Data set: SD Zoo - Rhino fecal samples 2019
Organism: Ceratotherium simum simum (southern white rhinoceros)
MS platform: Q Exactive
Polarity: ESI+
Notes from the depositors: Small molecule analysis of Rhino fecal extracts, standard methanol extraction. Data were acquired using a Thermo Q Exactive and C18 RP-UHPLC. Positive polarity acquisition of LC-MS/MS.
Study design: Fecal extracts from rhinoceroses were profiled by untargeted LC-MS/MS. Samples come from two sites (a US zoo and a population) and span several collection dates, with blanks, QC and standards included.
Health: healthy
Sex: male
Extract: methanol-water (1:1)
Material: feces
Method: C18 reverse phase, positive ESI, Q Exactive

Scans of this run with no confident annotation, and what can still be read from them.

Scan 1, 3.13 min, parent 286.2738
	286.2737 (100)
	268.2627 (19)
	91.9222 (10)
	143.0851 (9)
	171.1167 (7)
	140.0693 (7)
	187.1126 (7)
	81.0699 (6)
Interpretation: Ion formula C17H36NO2+; adduct and structure open.

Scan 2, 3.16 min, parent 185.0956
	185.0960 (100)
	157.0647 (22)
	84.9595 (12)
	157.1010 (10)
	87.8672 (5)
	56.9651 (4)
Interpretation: Likely formula C13H12O ([M+H]+, ion C13H13O+). Estimated probability 0.87.
Assigned peaks: 185.0960 precursor; 157.1010 C12H13+ (loss of CO); 157.0647 C11H9O+ (loss of C2H4)

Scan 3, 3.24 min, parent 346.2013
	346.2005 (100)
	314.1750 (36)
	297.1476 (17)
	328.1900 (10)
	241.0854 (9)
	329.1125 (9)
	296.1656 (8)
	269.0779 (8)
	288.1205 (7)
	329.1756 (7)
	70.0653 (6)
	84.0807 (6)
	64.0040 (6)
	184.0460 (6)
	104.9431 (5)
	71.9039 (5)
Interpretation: Losses from the precursor: NH3 to 329.1756, H2O to 328.1900, CH4O to 314.1750. Formula candidates: C20H28NO4+, score 0.89. Assuming C20H28NO4+: peaks explained: 328.1900 C20H26NO3+, 314.1750 C19H24NO3+, 297.1476 C19H21O3+, 84.0807 C5H10N+, 70.0653 C4H8N+.

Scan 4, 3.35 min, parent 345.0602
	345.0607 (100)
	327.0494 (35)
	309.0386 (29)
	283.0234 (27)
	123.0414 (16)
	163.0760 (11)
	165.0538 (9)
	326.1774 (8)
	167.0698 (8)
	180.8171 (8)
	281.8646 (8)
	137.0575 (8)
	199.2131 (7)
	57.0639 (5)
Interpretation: Tentative composition C17H13O8+. Estimated probability 0.84.
Possible structures for C17H12O8 [M+H]+ (probability): O=C(O)c1cc(Cc2cc(C(=O)O)cc(C(=O)O)c2)cc(C(=O)O)c1 (34%); other (66%)
Assigned peaks: 345.0607 precursor; 327.0494 C17H11O7+ (loss of H2O); 309.0386 C17H9O6+ (loss of 2 H2O); 165.0538 C9H9O3+

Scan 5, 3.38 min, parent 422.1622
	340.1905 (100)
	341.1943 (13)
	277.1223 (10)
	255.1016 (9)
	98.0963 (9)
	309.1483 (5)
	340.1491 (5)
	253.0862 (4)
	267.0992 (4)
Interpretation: Small ions: 98.0963 C6H12N+. Formula candidates: C21H28NO6S+, score 0.41.

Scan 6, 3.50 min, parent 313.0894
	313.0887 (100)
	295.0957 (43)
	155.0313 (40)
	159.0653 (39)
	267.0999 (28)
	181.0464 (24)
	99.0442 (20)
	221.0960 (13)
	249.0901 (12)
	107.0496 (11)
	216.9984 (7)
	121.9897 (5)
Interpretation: Likely formula C12H18O8 ([M+Na]+, ion C12H18NaO8+). Estimated probability 0.90.
Possible structures for C12H18O8 [M+Na]+ (probability): COC(=O)CCC(=O)OCCOC(=O)CCC(=O)OC (16%); 2-(2-acetyloxypropanoyloxy)ethyl 2-acetyloxypropanoate, CC(=O)OC(C)C(=O)OCCOC(=O)C(C)OC(C)=O (4%); 2-(3-acetyloxypropanoyloxy)ethyl 3-acetyloxypropanoate, CC(=O)OCCC(=O)OCCOC(=O)CCOC(C)=O (3%); other (77%)
Assigned peaks: 313.0887 precursor; 181.0464 C7H10NaO4+; 159.0653 C7H11O4+; 155.0313 C5H8NaO4+; 107.0496 C7H7O+; 99.0442 C5H7O2+

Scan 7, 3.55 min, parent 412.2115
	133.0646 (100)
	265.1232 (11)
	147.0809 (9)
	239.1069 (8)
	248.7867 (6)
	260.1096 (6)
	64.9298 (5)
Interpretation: Tentative composition C24H30NO5+. Estimated probability 0.66.
Assigned peaks: 239.1069 C16H15O2+; 147.0809 C10H11O+; 133.0646 C9H9O+

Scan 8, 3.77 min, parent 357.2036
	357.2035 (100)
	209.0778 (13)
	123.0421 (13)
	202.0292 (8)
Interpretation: Tentative composition C20H30NaO4+. Estimated probability 0.51.
Assigned peaks: 357.2035 precursor; 209.0778 C9H14NaO4+; 123.0421 C5H8NaO2+

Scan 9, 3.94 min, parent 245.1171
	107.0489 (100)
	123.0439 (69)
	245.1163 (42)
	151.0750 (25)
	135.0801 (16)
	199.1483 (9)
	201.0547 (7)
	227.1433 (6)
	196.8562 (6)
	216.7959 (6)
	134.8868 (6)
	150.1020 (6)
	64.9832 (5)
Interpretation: Likely formula C15H16O3 ([M+H]+, ion C15H17O3+). Estimated probability 0.86.
Assigned peaks: 245.1163 precursor; 201.0547 C12H9O3+ (loss of C3H8); 151.0750 C9H11O2+ (loss of C6H6O); 135.0801 C9H11O+; 123.0439 C7H7O2+; 107.0489 C7H7O+

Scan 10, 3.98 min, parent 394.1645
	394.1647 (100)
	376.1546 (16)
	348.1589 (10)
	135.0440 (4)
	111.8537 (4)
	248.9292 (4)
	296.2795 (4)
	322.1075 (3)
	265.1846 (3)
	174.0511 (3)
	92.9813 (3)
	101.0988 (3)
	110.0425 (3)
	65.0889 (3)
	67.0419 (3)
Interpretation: Tentative composition C23H24NO5+. Estimated probability 0.87.
Assigned peaks: 394.1647 precursor; 376.1546 C23H22NO4+ (loss of H2O); 348.1589 C22H22NO3+ (loss of CH2O2); 322.1075 C19H16NO4+ (loss of C4H8O); 135.0440 C8H7O2+; 92.9813 CHO5+

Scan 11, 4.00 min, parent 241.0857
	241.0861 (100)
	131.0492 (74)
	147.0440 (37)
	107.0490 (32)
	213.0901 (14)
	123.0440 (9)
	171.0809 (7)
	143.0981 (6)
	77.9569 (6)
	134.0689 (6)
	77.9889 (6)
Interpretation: [M+H]+ of C15H12O3; best candidate, uncertain: Phenoxodiol, Oc1ccc(C2=Cc3ccc(O)cc3OC2)cc1. Estimated probability 0.65.
Possible structures for C15H12O3 [M+H]+ (probability): Phenoxodiol, Oc1ccc(C2=Cc3ccc(O)cc3OC2)cc1 (65%); 2-(4-hydroxyphenyl)-4H-chromen-7-ol, Oc1ccc(C2=CCc3ccc(O)cc3O2)cc1 (11%); 5-[3-(4-hydroxyphenyl)propa-1,2-dienyl]benzene-1,3-diol, Oc1ccc(C=C=Cc2cc(O)cc(O)c2)cc1 (5%); 4-(2H-chromen-3-yl)benzene-1,3-diol, Oc1ccc(C2=Cc3ccccc3OC2)c(O)c1 (4%); 2-(3-hydroxyphenyl)-2H-chromen-7-ol, Oc1cccc(C2C=Cc3ccc(O)cc3O2)c1 (3%); other (12%)
Assigned peaks: 241.0861 precursor; 213.0901 C14H13O2+ (loss of CO); 171.0809 C12H11O+ (loss of C3H2O2); 147.0440 C9H7O2+ (loss of C6H6O); 131.0492 C9H7O+; 123.0440 C7H7O2+; 107.0490 C7H7O+

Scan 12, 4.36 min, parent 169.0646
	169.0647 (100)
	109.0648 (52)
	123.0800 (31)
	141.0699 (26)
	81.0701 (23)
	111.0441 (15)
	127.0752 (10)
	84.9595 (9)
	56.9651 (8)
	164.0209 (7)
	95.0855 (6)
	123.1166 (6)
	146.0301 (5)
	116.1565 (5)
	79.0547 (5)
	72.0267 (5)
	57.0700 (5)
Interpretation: Ion formula C12H9O+; adduct and structure open. Possibly formed in the source.

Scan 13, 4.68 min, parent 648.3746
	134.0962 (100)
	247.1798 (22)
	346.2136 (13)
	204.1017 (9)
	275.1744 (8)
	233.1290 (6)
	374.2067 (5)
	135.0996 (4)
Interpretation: [M+H]+ of C36H49N5O6; a weak lead is Nummularine A, CCC(C)C1NC(=O)C2C(CCN2C(=O)C(CC(C)C)NC(=O)C(Cc2ccccc2)NC)Oc2ccc(OC)c(c2)C=CNC1=O or something close to it. Likely class: Carboxylic acids and derivatives. Estimated probability 0.52.
Possible structures for C36H49N5O6 [M+H]+ (probability): Nummularine A, CCC(C)C1NC(=O)C2C(CCN2C(=O)C(CC(C)C)NC(=O)C(Cc2ccccc2)NC)Oc2ccc(OC)c(c2)C=CNC1=O (6%); CCC(C)C1NC(=O)C2C(CCN2C(=O)C(NC(=O)C(Cc2ccccc2)NC)C(C)CC)Oc2ccc(OC)c(c2)C=CNC1=O (6%); other (88%)
Assigned peaks: 374.2067 C20H28N3O4+; 346.2136 C21H30O4+•; 275.1744 C16H23N2O2+; 247.1798 C15H23N2O+; 233.1290 C13H17N2O2+; 204.1017 C12H14NO2+; 134.0962 C9H12N+

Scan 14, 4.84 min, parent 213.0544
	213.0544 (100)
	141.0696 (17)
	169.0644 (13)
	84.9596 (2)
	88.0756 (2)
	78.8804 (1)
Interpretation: [M+H]+ of C13H8O3, probably urolithin B, O=c1oc2cc(O)ccc2c2ccccc12. Likely class: Coumarins and derivatives. Estimated probability 0.85.
Possible structures for C13H8O3 [M+H]+ (probability): urolithin B, O=c1oc2cc(O)ccc2c2ccccc12 (85%); other (15%)
Assigned peaks: 213.0544 precursor; 169.0644 C12H9O+ (loss of CO2); 141.0696 C11H9+ (loss of C2O3)

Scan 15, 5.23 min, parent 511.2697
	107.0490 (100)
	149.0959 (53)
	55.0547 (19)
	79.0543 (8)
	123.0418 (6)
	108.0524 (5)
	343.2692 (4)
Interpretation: Small ions: 149.0959 C10H13O+, 107.0490 C7H7O+, 79.0543 C6H7+.

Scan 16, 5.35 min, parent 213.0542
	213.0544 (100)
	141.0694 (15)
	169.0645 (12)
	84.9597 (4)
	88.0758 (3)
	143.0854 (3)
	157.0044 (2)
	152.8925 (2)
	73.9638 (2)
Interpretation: [M+H]+ of C13H8O3; best candidate, uncertain: urolithin B, O=c1oc2cc(O)ccc2c2ccccc12. The call may need more than this one scan. Estimated probability 0.58.
Possible structures for C13H8O3 [M+H]+ (probability): urolithin B, O=c1oc2cc(O)ccc2c2ccccc12 (58%); other (42%)
Assigned peaks: 213.0544 precursor; 169.0645 C12H9O+ (loss of CO2); 141.0694 C11H9+ (loss of C2O3)

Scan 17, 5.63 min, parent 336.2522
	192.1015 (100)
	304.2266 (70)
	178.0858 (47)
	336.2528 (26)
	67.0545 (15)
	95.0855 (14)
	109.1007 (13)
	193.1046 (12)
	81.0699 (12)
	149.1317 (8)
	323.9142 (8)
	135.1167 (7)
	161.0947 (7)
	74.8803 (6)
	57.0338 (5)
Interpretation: Tentative composition C20H34NO3+. This scan alone may not settle the call. Estimated probability 0.71.
Possible structures for C20H33NO3 [M+H]+ (probability): CCCCCCCCC1CCC(OC)c2[nH]c(C)c(OC)c(=O)c21 (12%); CCCCCCCCC1CCCc2c1c(=O)c(OC)c(C)n2OC (6%); other (82%)
Assigned peaks: 336.2528 precursor; 304.2266 C19H30NO2+ (loss of CH4O); 192.1015 C11H14NO2+; 178.0858 C10H12NO2+; 149.1317 C11H17+; 135.1167 C10H15+; 109.1007 C8H13+; 95.0855 C7H11+; 81.0699 C6H9+; 67.0545 C5H7+; 57.0338 C3H5O+

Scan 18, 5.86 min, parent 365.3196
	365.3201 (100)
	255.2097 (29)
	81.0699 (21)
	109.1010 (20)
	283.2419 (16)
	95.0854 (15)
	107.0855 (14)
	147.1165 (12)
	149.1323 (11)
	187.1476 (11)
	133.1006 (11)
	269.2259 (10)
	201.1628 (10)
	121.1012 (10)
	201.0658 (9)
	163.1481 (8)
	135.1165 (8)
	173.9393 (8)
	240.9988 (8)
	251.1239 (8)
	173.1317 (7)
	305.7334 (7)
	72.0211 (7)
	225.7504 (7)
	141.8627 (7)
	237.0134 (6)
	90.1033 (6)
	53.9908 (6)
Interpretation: Tentative composition C27H41+. Estimated probability 0.83.
Assigned peaks: 365.3201 precursor; 283.2419 C21H31+ (loss of C6H10); 269.2259 C20H29+ (loss of C7H12); 255.2097 C19H27+; 201.1628 C15H21+; 187.1476 C14H19+; 173.1317 C13H17+; 163.1481 C12H19+; 149.1323 C11H17+; 147.1165 C11H15+; 135.1165 C10H15+; 133.1006 C10H13+; 121.1012 C9H13+; 109.1010 C8H13+; 107.0855 C8H11+; 95.0854 C7H11+; 81.0699 C6H9+

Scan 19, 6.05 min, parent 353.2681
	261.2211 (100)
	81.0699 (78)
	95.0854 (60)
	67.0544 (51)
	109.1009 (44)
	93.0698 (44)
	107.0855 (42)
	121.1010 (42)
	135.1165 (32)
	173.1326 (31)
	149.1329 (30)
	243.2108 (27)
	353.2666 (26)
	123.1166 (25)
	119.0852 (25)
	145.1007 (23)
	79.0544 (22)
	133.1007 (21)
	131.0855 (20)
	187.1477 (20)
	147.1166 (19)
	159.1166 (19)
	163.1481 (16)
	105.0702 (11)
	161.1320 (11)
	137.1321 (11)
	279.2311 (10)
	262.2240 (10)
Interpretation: A weak lead: MG 18:3, C21H36O4, [M+H]+. Estimated probability 0.57.
Assigned peaks: 353.2666 precursor; 279.2311 C18H31O2+ (loss of C3H6O2); 261.2211 C18H29O+ (loss of C3H8O3); 243.2108 C18H27+; 187.1477 C14H19+; 173.1326 C13H17+; 163.1481 C12H19+; 161.1320 C12H17+; 159.1166 C12H15+; 149.1329 C11H17+; 147.1166 C11H15+; 145.1007 C11H13+; 137.1321 C10H17+; 135.1165 C10H15+; 133.1007 C10H13+; 131.0855 C10H11+; 123.1166 C9H15+; 121.1010 C9H13+; 119.0852 C9H11+; 109.1009 C8H13+; 107.0855 C8H11+; 105.0702 C8H9+; 95.0854 C7H11+; 93.0698 C7H9+; 81.0699 C6H9+; 79.0544 C6H7+; 67.0544 C5H7+
